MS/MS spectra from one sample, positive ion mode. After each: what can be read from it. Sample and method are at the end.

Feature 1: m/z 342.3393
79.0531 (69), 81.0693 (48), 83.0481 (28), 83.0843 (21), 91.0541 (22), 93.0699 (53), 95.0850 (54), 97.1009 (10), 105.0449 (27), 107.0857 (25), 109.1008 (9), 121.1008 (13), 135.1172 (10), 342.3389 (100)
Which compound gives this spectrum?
Formula candidates: C21H44NO2+ (83% of fragment height). Top candidate: [M+H]+ of C21H43NO2. Under C21H44NO2+: main product ions: 135.1172 C10H15+, 121.1008 C9H13+, 109.1008 C8H13+, 107.0857 C8H11+, 97.1009 C7H13+, 95.0850 C7H11+, 93.0699 C7H9+, 91.0541 C7H7+, 83.0843 C6H11+, 83.0481 C5H7O+, 81.0693 C6H9+, 79.0531 C6H7+. Retention 4.7 min.

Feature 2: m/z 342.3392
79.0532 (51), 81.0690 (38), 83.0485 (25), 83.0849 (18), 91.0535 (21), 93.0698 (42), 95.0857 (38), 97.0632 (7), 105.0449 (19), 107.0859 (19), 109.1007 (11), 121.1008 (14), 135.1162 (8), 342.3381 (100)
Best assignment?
Formula candidates: C21H44NO2+ (85% of fragment height). Top candidate: [M+H]+ of C21H43NO2. Under C21H44NO2+: peaks explained: 135.1162 C10H15+, 121.1008 C9H13+, 109.1007 C8H13+, 107.0859 C8H11+, 95.0857 C7H11+, 93.0698 C7H9+, 91.0535 C7H7+, 83.0849 C6H11+, 83.0485 C5H7O+, 81.0690 C6H9+, 79.0532 C6H7+. Retention 4.8 min.

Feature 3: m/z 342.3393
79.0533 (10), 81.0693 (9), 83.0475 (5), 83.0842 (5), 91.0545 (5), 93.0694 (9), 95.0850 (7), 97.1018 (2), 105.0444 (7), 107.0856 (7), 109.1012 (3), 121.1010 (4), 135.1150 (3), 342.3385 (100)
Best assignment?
Formula candidates: C21H44NO2+ (78% of fragment height). Top candidate: [M+H]+ of C21H43NO2. Under C21H44NO2+: fragment formulas: 121.1010 C9H13+, 109.1012 C8H13+, 107.0856 C8H11+, 97.1018 C7H13+, 95.0850 C7H11+, 93.0694 C7H9+, 91.0545 C7H7+, 83.0842 C6H11+, 81.0693 C6H9+, 79.0533 C6H7+. Retention 4.8 min.

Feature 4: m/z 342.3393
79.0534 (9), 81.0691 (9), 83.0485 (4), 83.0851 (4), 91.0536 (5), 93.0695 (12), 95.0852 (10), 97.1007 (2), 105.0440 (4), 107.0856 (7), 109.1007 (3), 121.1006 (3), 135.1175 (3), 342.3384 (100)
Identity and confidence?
Formula candidates: C21H44NO2+ (89% of fragment height). Top candidate: [M+H]+ of C21H43NO2. Under C21H44NO2+: fragment formulas: 135.1175 C10H15+, 121.1006 C9H13+, 109.1007 C8H13+, 107.0856 C8H11+, 97.1007 C7H13+, 95.0852 C7H11+, 93.0695 C7H9+, 91.0536 C7H7+, 83.0851 C6H11+, 83.0485 C5H7O+, 81.0691 C6H9+, 79.0534 C6H7+. Retention 4.8 min.

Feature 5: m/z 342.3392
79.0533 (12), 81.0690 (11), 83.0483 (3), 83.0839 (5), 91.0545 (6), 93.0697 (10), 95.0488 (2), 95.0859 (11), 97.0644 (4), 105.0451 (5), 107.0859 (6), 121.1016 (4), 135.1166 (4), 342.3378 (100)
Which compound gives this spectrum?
Formula candidates: C21H44NO2+ (84% of fragment height). Top candidate: [M+H]+ of C21H43NO2. Under C21H44NO2+: fragments: 135.1166 C10H15+, 121.1016 C9H13+, 107.0859 C8H11+, 97.0644 C6H9O+, 95.0859 C7H11+, 95.0488 C6H7O+, 93.0697 C7H9+, 91.0545 C7H7+, 83.0483 C5H7O+, 81.0690 C6H9+, 79.0533 C6H7+. Retention 4.8 min.

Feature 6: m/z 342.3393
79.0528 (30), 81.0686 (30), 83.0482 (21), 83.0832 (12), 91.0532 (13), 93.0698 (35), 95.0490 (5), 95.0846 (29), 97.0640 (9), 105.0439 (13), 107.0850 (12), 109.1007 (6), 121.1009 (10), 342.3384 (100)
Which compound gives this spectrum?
Formula candidates: C21H44NO2+ (76% of fragment height). Top candidate: [M+H]+ of C21H43NO2. Under C21H44NO2+: peaks explained: 121.1009 C9H13+, 109.1007 C8H13+, 107.0850 C8H11+, 97.0640 C6H9O+, 95.0846 C7H11+, 95.0490 C6H7O+, 93.0698 C7H9+, 91.0532 C7H7+, 83.0482 C5H7O+, 81.0686 C6H9+, 79.0528 C6H7+. Retention 4.8 min.

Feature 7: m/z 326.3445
79.0541 (4, C6H7+), 81.0698 (18, C6H9+), 82.0718 (5), 83.0847 (7, C6H11+), 93.0643 (3), 95.0857 (24, C7H11+), 109.1001 (6, C8H13+), 123.1193 (5), 151.1478 (5, C11H19+), 165.1640 (3, C12H21+), 316.3497 (4), 326.3446 (100, precursor)
What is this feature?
Best ion formula, uncertain: C21H44NO+. A better scan would help confirm this. Estimated probability 0.84. Retention 5.2 min.

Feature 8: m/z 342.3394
79.0517 (4), 81.0689 (3, C6H9+), 83.0479 (3, C5H7O+), 93.0651 (2), 95.0842 (10, C7H11+), 97.1017 (4, C7H13+), 105.0308 (3), 121.1012 (6, C9H13+), 135.1214 (4), 247.2303 (3), 268.3025 (2, C18H38N+ (loss of C3H6O2)), 292.3082 (2), 301.1385 (6), 342.3391 (100, precursor)
What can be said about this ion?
C21H44NO2+; most likely C21H43NO2 as [M+H]+. No structure assigned. A better scan would help confirm this. Estimated probability 0.75. Retention 5.3 min.

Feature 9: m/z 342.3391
81.0691 (11, C6H9+), 84.0804 (2, C5H10N+), 95.0841 (5), 97.0790 (2), 107.0843 (2, C8H11+), 119.0644 (2), 119.0839 (2), 121.1018 (6, C9H13+), 177.1334 (1), 229.2816 (2), 265.2581 (1), 295.3229 (1), 301.1439 (2), 342.3392 (100, precursor)
Annotation?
C21H44NO2+; most likely C21H43NO2 as [M+H]+. No structure assigned. A better scan would help confirm this. Estimated probability 0.74. Retention 5.3 min.

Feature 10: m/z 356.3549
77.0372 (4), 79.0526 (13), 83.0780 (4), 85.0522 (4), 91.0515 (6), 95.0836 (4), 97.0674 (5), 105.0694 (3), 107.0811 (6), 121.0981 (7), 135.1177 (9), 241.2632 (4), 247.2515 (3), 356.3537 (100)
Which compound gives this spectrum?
Best ion formula, uncertain: C22H46NO2+. Retention 5.4 min.

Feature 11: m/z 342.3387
79.0530 (11, C6H7+), 80.0533 (3), 87.0470 (2), 91.0518 (3), 95.0844 (12, C7H11+), 97.0646 (3, C6H9O+), 97.0996 (3), 121.0981 (2), 123.1168 (6, C9H15+), 163.1465 (4), 172.0634 (3), 265.2425 (2), 324.3187 (3), 342.3400 (100, precursor)
What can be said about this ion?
Best ion formula, uncertain: C21H44NO2+. Estimated probability 0.88. Retention 5.5 min.

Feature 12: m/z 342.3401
79.0540 (10, C6H7+), 81.0667 (4), 97.1026 (4, C7H13+), 105.0440 (3), 107.0831 (3), 109.0998 (3, C8H13+), 247.2397 (3), 342.3390 (100, precursor)
Best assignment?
Best ion formula, uncertain: C21H44NO2+. A better scan would help confirm this. Estimated probability 0.86. Retention 5.6 min.

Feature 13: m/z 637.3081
83.0484 (10, C5H7O+), 119.0846 (5, C9H11+), 147.1167 (31, C11H15+), 163.0167 (11), 239.0449 (6), 260.9890 (6, C12H7O3P2+), 337.0241 (71), 393.0909 (30), 394.0875 (7), 469.1230 (8), 525.1852 (21, C25H35O8P2+), 581.2466 (85, C29H43O8P2+ (loss of C4H8)), 582.2494 (20), 637.3090 (100, precursor)
What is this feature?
C33H51O8P2+; most likely C33H50O8P2 as [M+H]+. No structure assigned. Estimated probability 0.77. Retention 6.5 min.
Structure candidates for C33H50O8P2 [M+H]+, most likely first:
  CC(C)(C)c1ccc(OP2(=O)OCC3(CO2)COP(=O)(Oc2ccc(C(C)(C)C)cc2C(C)(C)C)OC3)c(C(C)(C)C)c1 (48%)
  none of these (52%)

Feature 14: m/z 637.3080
83.0499 (11, C5H7O+), 147.1157 (27, C11H15+), 148.1191 (7), 151.0152 (9, C4H8O4P+), 161.1334 (11, C12H17+), 239.0441 (14, C4H17O7P2+), 337.0253 (60), 338.0182 (6), 393.0867 (21, C15H23O8P2+), 525.1852 (23, C25H35O8P2+), 526.1730 (6), 581.2440 (93, C29H43O8P2+ (loss of C4H8)), 582.2461 (44), 637.3118 (100, precursor)
Identity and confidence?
Best ion formula, uncertain: C33H51O8P2+. Estimated probability 0.70. Retention 6.5 min.
Structure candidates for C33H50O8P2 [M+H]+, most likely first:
  CC(C)(C)c1ccc(OP2(=O)OCC3(CO2)COP(=O)(Oc2ccc(C(C)(C)C)cc2C(C)(C)C)OC3)c(C(C)(C)C)c1 (48%)
  none of these (52%)

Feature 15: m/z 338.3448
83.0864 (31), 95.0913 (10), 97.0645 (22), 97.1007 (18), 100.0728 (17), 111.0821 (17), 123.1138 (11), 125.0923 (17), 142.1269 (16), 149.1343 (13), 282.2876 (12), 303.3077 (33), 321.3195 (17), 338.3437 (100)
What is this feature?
Likely the lipid FA 22:1 amide (C22H43NO, [M+H]+). Retention 7.4 min.

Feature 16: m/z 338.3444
83.0842 (17, C6H11+), 93.0702 (20, C7H9+), 97.0646 (14, C6H9O+), 97.1053 (12), 100.0760 (14, C5H10NO+), 109.1004 (10, C8H13+), 135.1199 (9), 163.1512 (12), 170.1532 (9, C10H20NO+), 303.3037 (30, C22H39+ (loss of H2O + NH3)), 304.3044 (8), 321.3166 (33, C22H41O+ (loss of NH3)), 322.3200 (9), 338.3423 (100, precursor)
Best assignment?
Tentatively the lipid FA 22:1 amide (C22H43NO, [M+H]+). Estimated probability 0.55. Retention 7.4 min.

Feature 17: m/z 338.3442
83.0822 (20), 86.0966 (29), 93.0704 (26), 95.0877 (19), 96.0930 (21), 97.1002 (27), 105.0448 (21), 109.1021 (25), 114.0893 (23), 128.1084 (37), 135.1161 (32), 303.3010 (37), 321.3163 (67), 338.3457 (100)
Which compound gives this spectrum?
Likely the lipid FA 22:1 amide (C22H43NO, [M+H]+). Retention 7.4 min.

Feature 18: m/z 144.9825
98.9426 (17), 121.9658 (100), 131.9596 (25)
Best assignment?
Best ion formula, uncertain: C2H7ClO3P+. Some main peaks are unassigned, so the spectrum may be mixed. Retention 8.7 min.

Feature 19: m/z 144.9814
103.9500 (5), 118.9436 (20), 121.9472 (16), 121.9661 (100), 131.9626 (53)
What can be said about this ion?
Best ion formula, uncertain: C2H7ClO3P+. A better scan would help confirm this. Some main peaks are unassigned, so the spectrum may be mixed. Retention 8.7 min.

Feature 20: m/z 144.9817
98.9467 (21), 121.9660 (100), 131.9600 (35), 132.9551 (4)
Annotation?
Likely inorganic or metal-containing ion. A better scan would help confirm this. Estimated probability 0.70. Retention 8.9 min.

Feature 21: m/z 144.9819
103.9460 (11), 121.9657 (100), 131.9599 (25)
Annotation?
Likely inorganic or metal-containing ion. A better scan would help confirm this. Estimated probability 0.78. Retention 9.0 min.

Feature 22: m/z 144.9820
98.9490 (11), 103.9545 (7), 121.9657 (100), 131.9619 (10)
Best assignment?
Likely inorganic or metal-containing ion. Estimated probability 0.80. Retention 9.2 min.

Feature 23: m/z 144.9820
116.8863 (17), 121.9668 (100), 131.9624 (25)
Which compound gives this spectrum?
Best ion formula, uncertain: C2H7ClO3P+. Some main peaks are unassigned, so the spectrum may be mixed. Retention 9.2 min.

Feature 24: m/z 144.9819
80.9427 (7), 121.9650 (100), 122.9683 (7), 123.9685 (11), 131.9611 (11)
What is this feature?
Likely inorganic or metal-containing ion. Estimated probability 0.80. Retention 9.2 min.

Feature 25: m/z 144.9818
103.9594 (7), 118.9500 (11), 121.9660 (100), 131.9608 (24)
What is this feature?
Likely inorganic or metal-containing ion. Estimated probability 0.80. Retention 9.3 min.

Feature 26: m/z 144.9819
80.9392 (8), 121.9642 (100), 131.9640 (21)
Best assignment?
Likely inorganic or metal-containing ion. Estimated probability 0.80. Retention 9.3 min.

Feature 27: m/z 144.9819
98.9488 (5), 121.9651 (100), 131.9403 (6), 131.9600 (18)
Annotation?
Best ion formula, uncertain: C2H7ClO3P+. Some main peaks are unassigned, so the spectrum may be mixed. Retention 9.3 min.

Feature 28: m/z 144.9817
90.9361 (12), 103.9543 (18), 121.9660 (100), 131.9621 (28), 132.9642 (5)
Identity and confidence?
Likely inorganic or metal-containing ion. Estimated probability 0.80. Retention 9.4 min.

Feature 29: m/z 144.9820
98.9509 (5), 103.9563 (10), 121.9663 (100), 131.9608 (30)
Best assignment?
Likely inorganic or metal-containing ion. Estimated probability 0.80. Retention 9.4 min.

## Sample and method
MS platform: Maxis II HD
Preparation in this study: Commercial lipid standards diluted in solvent, 5 uL injected, positive ion mode on a Maxis II HD qTOF.
Run type: standard
Method: positive mode, Maxis II HD qTOF
Study: Lipid standards and lipid mixtures
